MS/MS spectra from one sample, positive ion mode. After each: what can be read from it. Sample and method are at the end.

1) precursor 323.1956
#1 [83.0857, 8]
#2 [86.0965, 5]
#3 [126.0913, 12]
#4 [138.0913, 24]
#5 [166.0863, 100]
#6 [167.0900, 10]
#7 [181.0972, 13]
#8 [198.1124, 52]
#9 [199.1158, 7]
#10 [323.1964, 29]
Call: Best ion formula, uncertain: C17H27N2O4+. This spectrum alone may not be enough to confirm it. Estimated probability 0.63. RT = 2.2 min.
Peak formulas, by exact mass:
83.0857 C6H11+
86.0965 C5H12N+
126.0913 C7H12NO+
138.0913 C8H12NO+
166.0863 C9H12NO2+
181.0972 C9H13N2O2+
198.1124 C10H16NO3+
323.1964 precursor

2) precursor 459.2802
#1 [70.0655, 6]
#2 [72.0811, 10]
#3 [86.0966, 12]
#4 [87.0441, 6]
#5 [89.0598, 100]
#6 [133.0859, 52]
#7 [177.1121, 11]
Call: Fragments with one fitting formula: 89.0598 C4H9O2+, 87.0441 C4H7O2+, 86.0966 C5H12N+, 72.0811 C4H10N+, 70.0655 C4H8N+. RT = 2.3 min

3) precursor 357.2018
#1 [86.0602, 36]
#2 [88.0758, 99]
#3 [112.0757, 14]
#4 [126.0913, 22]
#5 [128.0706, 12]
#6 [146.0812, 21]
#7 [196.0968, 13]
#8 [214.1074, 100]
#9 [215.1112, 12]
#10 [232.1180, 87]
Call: Best ion formula, uncertain: C17H29N2O6+. Another ion of the same compound would help confirm this. Estimated probability 0.73. RT = 2.2 min.
Peak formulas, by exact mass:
86.0602 C4H8NO+
88.0758 C4H10NO+
112.0757 C6H10NO+
126.0913 C7H12NO+
128.0706 C6H10NO2+
146.0812 C6H12NO3+
196.0968 C10H14NO3+
214.1074 C10H16NO4+
232.1180 C10H18NO5+

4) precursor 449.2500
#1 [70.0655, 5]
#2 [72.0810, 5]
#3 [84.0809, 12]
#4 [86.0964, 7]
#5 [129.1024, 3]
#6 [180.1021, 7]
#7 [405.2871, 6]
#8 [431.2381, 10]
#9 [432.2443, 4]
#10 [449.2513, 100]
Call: Precursor loses H2O to 431.2381. Formula candidates: C20H37N2O9+ (score 0.59, explains 82%). If right, neutral C20H36N2O9, [M+H]+. Under C20H37N2O9+: assigned ions: 431.2381 C20H35N2O8+, 180.1021 C10H14NO2+, 129.1024 C6H13N2O+, 86.0964 C5H12N+, 84.0809 C5H10N+, 72.0810 C4H10N+, 70.0655 C4H8N+. RT = 2.3 min

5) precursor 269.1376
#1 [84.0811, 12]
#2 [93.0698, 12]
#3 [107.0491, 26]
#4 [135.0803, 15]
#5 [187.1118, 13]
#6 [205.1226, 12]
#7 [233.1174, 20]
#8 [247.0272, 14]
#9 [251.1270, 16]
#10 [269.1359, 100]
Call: Precursor loses H2O to 251.1270, 2 H2O to 233.1174, CH2O2 + H2O to 205.1226. Fragments with one fitting formula: 93.0698 C7H9+, 84.0811 C5H10N+. RT = 2.2 min

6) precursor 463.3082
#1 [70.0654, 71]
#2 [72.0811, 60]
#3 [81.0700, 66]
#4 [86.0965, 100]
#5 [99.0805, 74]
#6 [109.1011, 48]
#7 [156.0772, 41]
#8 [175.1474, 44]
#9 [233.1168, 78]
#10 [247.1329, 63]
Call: Fragments with one fitting formula: 109.1011 C8H13+, 86.0965 C5H12N+, 81.0700 C6H9+, 72.0811 C4H10N+, 70.0654 C4H8N+. RT = 2.2 min

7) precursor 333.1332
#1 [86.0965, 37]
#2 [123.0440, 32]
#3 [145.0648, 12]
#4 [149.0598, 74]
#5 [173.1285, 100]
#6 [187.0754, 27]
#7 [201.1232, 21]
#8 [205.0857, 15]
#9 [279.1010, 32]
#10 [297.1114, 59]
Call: Precursor loses 2 H2O to 297.1114, 3 H2O to 279.1010, C6H10O4 to 187.0754. Fragments with one fitting formula: 86.0965 C5H12N+. RT = 2.2 min

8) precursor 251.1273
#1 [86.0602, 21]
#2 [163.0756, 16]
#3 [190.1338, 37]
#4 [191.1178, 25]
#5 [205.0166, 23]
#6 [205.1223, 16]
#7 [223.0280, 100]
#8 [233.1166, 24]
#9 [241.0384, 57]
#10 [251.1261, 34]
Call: Precursor loses H2O to 233.1166, CH2O2 to 205.1223. Fragments with one fitting formula: 86.0602 C4H8NO+. RT = 2.2 min

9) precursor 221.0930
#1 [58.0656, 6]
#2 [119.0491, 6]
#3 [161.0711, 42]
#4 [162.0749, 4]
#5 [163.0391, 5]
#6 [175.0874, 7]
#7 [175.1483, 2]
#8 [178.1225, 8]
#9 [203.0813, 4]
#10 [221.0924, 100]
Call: Likely formula C11H12N2O3 ([M+H]+, ion C11H13N2O3+). Estimated probability 0.82. RT = 2.2 min.
Peak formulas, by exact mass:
58.0656 C3H8N+
119.0491 C8H7O+
161.0711 C9H9N2O+ (C2H4O2 lost)
163.0391 C9H7O3+ (C2H6N2 lost)
175.0874 C10H11N2O+ (CH2O2 lost)
203.0813 C11H11N2O2+ (H2O lost)
221.0924 precursor

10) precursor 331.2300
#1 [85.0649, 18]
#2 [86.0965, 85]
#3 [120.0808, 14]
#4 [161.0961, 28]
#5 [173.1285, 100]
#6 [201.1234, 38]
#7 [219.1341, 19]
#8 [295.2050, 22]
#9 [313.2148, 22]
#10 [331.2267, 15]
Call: Fragments with one fitting formula: 120.0808 C8H10N+, 86.0965 C5H12N+. RT = 2.2 min

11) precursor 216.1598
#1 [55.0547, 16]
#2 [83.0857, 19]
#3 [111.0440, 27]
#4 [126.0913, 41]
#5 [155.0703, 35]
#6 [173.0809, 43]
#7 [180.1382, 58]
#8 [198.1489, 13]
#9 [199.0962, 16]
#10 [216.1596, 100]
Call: Best ion formula, uncertain: C11H22NO3+. Estimated probability 0.57. RT = 2.2 min.
Peak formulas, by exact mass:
55.0547 C4H7+
83.0857 C6H11+
111.0440 C6H7O2+
126.0913 C7H12NO+ (C4H10O2 lost)
180.1382 C11H18NO+ (2 H2O lost)
198.1489 C11H20NO2+ (H2O lost)
216.1596 precursor

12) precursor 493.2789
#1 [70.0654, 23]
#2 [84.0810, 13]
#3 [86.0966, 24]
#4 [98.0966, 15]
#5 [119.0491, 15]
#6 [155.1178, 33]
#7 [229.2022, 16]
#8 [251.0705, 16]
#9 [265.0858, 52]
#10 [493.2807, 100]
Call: Best ion formula, uncertain: C28H37N4O4+. Estimated probability 0.50. RT = 2.2 min.
Peak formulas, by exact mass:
70.0654 C4H8N+
84.0810 C5H10N+
86.0966 C5H12N+
98.0966 C6H12N+
119.0491 C8H7O+
155.1178 C8H15N2O+
229.2022 C11H25N4O+
251.0705 C16H11O3+
265.0858 C17H13O3+
493.2807 precursor
Candidates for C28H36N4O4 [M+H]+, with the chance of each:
O=C1C2c3cc(ccc3OC2c2ccc(O)cc2)C2CC(O)=NCCCN1CCCCNCCCN2, p=0.21
something else, p=0.79

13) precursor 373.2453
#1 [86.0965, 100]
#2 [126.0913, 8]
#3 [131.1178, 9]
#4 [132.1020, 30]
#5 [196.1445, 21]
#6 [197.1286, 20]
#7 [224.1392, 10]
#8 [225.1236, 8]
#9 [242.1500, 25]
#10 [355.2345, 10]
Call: [M+H]+ of C17H32N4O5; a weak lead is Gln-Leu-Ile, CCC(C)C(NC(=O)C(CC(C)C)NC(=O)C(N)CCC(N)=O)C(=O)O or something close to it. Likely class: Carboxylic acids and derivatives. Estimated probability 0.51. RT = 2.2 min.
Peak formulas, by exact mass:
86.0965 C5H12N+
126.0913 C7H12NO+
131.1178 C6H15N2O+
132.1020 C6H14NO2+
196.1445 C10H18N3O+
197.1286 C10H17N2O2+
224.1392 C11H18N3O2+
225.1236 C11H17N2O3+
242.1500 C11H20N3O3+
355.2345 C17H31N4O4+ (H2O lost)

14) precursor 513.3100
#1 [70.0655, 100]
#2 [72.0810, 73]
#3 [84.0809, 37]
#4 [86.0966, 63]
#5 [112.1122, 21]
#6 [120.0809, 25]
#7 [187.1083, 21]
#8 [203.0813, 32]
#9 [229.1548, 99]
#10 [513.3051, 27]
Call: Fragments with one fitting formula: 120.0809 C8H10N+, 112.1122 C7H14N+, 86.0966 C5H12N+, 84.0809 C5H10N+, 72.0810 C4H10N+, 70.0655 C4H8N+. RT = 2.2 min

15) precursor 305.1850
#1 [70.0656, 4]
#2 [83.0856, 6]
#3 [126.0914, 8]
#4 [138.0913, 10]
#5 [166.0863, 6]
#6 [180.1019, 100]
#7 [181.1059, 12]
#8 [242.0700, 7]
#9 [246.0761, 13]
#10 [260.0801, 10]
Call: Best ion formula, uncertain: C17H25N2O3+. This spectrum alone may not be enough to confirm it. Estimated probability 0.56. RT = 2.2 min.
Peak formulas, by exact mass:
70.0656 C4H8N+
83.0856 C6H11+
126.0914 C7H12NO+
138.0913 C8H12NO+
166.0863 C9H12NO2+
180.1019 C10H14NO2+

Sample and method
Organism: Rattus norvegicus
MS platform: Q Exactive
Sample metadata: material: feces
Project: ONR RatStudy
Accession: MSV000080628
